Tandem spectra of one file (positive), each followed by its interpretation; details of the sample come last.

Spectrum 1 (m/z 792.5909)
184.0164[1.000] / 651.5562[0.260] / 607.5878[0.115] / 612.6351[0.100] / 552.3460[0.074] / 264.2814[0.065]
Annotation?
Best ion formula, uncertain: C46H83NO7P+. A better scan would help confirm this. (p = 0.72). RT = 1194 s

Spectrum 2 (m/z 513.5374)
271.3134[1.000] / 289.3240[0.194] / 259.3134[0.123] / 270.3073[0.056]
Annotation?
Reads as inorganic or metal-containing ion. A better scan would help confirm this. (p = 0.77). RT = 1199 s

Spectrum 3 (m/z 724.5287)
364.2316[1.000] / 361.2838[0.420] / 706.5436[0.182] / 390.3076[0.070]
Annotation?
Ion formula C41H75NO7P+; adduct and structure open. Class: Glycerophospholipids. A better scan would help confirm this. (p = 0.98). RT = 1205 s

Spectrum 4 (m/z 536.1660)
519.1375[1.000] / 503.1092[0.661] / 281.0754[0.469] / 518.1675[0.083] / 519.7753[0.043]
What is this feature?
Reads as siloxane background ion. A better scan would help confirm this. (p = 0.93). RT = 1134 s

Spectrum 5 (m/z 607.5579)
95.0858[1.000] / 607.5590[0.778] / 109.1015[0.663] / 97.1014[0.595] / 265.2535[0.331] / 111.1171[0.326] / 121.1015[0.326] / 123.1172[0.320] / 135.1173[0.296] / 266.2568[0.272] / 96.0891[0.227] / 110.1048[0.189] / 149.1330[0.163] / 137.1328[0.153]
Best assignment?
Best ion formula, uncertain: C39H73O4+. RT = 1135 s

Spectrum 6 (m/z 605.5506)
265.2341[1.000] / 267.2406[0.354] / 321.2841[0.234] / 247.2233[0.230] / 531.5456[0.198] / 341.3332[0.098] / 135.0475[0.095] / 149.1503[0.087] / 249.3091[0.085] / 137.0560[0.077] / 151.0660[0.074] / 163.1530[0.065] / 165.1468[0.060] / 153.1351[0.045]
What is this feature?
Best ion formula, uncertain: C39H73O4+. A better scan would help confirm this. Some main peaks are unassigned, so the spectrum may be mixed. RT = 1153 s

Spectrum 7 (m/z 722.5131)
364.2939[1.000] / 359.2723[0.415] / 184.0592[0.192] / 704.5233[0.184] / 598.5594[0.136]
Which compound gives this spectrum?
Best ion formula, uncertain: C41H73NO7P+. A better scan would help confirm this. RT = 1149 s

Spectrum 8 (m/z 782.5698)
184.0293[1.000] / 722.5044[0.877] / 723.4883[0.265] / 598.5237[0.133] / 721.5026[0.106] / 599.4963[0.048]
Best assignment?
Best ion formula, uncertain: C44H81NO8P+. RT = 1130 s

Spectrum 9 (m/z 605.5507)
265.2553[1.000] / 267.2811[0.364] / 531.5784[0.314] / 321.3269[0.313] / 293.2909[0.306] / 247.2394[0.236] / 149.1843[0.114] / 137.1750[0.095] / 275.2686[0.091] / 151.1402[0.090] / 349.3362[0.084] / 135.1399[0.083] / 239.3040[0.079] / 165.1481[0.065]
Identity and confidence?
Best ion formula, uncertain: C39H73O4+. Some main peaks are unassigned, so the spectrum may be mixed. RT = 1124 s

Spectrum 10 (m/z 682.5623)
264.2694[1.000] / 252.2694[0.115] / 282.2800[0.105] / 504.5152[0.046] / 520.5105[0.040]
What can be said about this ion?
Likely the lipid HexCer 34:1;O2 (C40H77NO8, [M+H-H2O]+). (p = 0.81). RT = 1151 s

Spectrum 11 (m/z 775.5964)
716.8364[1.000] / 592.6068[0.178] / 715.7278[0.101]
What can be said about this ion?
Best ion formula, uncertain: C42H84N2O8P+. A better scan would help confirm this. Some main peaks are unassigned, so the spectrum may be mixed. RT = 1175 s

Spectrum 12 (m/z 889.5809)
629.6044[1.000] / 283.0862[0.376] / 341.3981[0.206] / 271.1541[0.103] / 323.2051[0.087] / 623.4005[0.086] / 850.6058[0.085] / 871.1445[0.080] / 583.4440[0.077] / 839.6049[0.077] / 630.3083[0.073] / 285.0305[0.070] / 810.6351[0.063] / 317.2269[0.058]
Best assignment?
Tentatively the lipid PI 38:3 (C47H85O13P, [M+H]+). A better scan would help confirm this. (p = 0.69). RT = 1119 s

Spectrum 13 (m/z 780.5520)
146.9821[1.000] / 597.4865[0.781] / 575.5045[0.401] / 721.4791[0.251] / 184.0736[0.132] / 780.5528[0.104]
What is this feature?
C42H80NNaO8P+; most likely C42H80NO8P as [M+Na]+. No structure assigned. Class: Glycerophospholipids. (p = 0.83). RT = 1151 s

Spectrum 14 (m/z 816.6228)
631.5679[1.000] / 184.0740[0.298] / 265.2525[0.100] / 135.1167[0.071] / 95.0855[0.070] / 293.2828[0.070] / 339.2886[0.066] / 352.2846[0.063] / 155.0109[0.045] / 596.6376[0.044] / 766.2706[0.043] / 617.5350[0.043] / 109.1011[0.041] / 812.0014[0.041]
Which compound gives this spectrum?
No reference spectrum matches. Formula: undetermined. Fragments with one fitting formula: 135.1167 C10H15+, 95.0855 C7H11+. RT = 1155 s

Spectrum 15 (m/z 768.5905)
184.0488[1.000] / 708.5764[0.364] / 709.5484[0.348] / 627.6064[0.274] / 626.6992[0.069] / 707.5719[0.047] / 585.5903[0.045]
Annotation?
Best ion formula, uncertain: C44H83NO7P+. A better scan would help confirm this. RT = 1206 s

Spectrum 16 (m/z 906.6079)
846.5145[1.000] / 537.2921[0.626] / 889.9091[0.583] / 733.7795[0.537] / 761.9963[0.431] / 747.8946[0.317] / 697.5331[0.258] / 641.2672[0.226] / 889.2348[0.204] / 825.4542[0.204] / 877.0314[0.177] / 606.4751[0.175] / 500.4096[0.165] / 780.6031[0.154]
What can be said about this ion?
Best ion formula, uncertain: C47H89NO13P+. Some main peaks are unassigned, so the spectrum may be mixed. RT = 1116 s

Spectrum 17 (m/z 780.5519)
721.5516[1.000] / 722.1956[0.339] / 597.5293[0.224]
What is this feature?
C42H80NNaO8P+; most likely C42H80NO8P as [M+Na]+. No structure assigned. Class: Glycerophospholipids. A better scan would help confirm this. (p = 0.77). RT = 1131 s

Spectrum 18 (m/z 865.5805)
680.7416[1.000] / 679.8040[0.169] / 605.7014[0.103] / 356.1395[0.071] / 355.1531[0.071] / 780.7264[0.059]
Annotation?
Best ion formula, uncertain: C45H86O13P+. This ion alone may not settle the call. Some main peaks are unassigned, so the spectrum may be mixed. RT = 1141 s

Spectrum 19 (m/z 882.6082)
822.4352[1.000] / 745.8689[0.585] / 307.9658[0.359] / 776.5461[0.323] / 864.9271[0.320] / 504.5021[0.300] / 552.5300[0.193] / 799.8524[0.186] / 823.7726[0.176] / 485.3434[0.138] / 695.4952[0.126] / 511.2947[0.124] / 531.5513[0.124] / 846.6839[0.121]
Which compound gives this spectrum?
Best ion formula, uncertain: C45H89NO13P+. This ion alone may not settle the call. RT = 1129 s

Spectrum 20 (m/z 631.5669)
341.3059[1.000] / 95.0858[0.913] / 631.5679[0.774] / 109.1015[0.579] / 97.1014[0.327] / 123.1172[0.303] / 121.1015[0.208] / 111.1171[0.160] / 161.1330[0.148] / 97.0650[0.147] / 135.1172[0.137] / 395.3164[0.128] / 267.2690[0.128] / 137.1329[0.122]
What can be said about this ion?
C41H75O4+; most likely C41H76O5 as [M+H-H2O]+. No structure assigned. Class: Glycerolipids. (p = 0.91). RT = 1173 s

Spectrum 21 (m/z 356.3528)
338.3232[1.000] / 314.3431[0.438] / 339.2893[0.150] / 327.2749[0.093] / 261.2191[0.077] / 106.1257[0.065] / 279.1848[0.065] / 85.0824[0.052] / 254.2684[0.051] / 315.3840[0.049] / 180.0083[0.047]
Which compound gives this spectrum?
Ion formula C22H46NO2+; adduct and structure open. Some main peaks are unassigned, so the spectrum may be mixed. RT = 1160 s

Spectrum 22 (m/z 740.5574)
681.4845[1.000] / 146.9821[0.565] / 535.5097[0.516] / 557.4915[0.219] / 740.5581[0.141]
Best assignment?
Tentatively the lipid PC O-32:1 (C40H80NO7P, [M+Na]+). (p = 0.55). RT = 1197 s

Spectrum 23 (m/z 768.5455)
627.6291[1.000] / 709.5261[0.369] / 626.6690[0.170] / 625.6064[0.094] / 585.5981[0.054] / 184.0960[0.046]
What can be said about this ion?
Ion formula C43H77NO8P+; adduct and structure open. The selected precursor is its M+2 isotope peak. RT = 1168 s

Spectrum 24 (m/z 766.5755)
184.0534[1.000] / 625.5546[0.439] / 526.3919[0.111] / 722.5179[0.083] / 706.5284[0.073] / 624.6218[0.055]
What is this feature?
Best ion formula, uncertain: C44H81NO7P+. (p = 0.71). RT = 1188 s

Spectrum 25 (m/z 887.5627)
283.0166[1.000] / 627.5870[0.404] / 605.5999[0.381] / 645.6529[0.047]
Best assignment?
C45H85NaO13P+; most likely C45H85O13P as [M+Na]+. No structure assigned. (p = 0.81). RT = 1137 s

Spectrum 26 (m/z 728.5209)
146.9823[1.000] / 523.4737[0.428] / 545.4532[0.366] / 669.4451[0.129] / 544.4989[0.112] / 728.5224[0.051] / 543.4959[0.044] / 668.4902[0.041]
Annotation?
C38H76NNaO8P+; most likely C38H76NO8P as [M+Na]+. No structure assigned. (p = 0.90). RT = 1108 s

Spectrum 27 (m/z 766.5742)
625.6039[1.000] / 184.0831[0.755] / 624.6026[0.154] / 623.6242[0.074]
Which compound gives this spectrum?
Best ion formula, uncertain: C44H81NO7P+. A better scan would help confirm this. RT = 1132 s

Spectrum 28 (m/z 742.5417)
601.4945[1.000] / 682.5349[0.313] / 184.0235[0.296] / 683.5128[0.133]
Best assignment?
Best ion formula, uncertain: C41H77NO8P+. A better scan would help confirm this. RT = 1204 s

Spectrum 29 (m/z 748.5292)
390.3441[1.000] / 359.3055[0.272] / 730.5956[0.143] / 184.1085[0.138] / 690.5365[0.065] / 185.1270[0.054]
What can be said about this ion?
Ion formula C43H75NO7P+; adduct and structure open. A better scan would help confirm this. RT = 1150 s

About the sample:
Organism: Homo sapiens
Instrument: LTQ Orbitrap Velos
Material: cells
Strain: HEK293T
Time: 48 h
Treatment: viral protein orf9b plasmid
Project: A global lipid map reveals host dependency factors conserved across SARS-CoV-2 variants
